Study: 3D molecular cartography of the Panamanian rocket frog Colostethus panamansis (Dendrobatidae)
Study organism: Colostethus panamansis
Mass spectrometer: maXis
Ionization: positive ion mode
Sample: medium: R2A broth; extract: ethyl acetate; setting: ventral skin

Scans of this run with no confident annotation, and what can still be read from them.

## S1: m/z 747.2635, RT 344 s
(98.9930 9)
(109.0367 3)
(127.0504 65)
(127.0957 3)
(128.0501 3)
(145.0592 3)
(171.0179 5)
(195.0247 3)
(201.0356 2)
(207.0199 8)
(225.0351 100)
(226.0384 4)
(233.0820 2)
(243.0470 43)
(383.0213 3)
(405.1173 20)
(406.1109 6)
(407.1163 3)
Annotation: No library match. Ranked ion formulas (unconfirmed): C28H47N2O21+ 0.11.

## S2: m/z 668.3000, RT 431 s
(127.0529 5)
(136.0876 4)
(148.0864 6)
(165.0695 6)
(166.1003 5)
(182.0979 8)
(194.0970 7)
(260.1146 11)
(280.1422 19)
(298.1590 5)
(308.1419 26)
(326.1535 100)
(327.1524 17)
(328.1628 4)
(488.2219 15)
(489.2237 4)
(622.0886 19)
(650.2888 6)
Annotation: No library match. Ranked ion formulas (unconfirmed): C25H50NO19+ 0.31; C36H46NO11+ 0.12.

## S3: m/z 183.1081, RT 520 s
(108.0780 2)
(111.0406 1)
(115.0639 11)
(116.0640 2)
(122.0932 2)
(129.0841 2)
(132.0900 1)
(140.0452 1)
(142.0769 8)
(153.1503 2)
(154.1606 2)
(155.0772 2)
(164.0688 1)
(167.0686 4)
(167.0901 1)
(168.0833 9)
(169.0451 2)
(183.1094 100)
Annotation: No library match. Formula: undetermined. Losses from the precursor: C2H4 to 155.0772.

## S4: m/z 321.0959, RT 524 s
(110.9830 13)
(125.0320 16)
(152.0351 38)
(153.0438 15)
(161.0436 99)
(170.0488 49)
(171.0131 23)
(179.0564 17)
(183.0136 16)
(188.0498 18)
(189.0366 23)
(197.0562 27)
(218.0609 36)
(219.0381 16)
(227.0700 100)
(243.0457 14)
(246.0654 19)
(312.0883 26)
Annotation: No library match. Formula: undetermined. Losses from the precursor: C2H5NO2 to 246.0654.

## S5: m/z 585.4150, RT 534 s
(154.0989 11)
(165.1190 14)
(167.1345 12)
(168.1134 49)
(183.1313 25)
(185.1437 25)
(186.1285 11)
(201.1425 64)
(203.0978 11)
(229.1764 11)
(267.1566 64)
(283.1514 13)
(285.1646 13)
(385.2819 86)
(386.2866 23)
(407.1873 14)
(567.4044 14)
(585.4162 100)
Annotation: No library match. Formula: undetermined. Losses from the precursor: H2O to 567.4044.

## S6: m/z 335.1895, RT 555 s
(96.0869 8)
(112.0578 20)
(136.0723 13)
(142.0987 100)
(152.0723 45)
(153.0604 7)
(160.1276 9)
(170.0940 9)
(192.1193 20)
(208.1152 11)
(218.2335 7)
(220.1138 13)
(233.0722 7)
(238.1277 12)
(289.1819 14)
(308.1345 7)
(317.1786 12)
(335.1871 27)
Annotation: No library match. Formula: undetermined. Losses from the precursor: H2O to 317.1786, CH2O2 to 289.1819.

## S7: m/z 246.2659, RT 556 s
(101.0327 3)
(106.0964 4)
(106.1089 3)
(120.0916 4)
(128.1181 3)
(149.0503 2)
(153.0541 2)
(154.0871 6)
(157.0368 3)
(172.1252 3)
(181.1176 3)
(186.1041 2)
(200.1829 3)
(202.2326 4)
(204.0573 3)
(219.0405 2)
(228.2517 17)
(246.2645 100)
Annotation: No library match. Formula: undetermined.

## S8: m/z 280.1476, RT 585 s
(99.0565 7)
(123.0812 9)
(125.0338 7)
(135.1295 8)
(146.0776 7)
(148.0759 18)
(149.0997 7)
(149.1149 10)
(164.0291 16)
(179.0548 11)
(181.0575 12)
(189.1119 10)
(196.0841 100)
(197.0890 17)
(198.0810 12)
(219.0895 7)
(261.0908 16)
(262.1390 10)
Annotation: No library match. Formula: undetermined. Losses from the precursor: H2O to 262.1390. Small ions: 99.0565 C4H7N2O+.
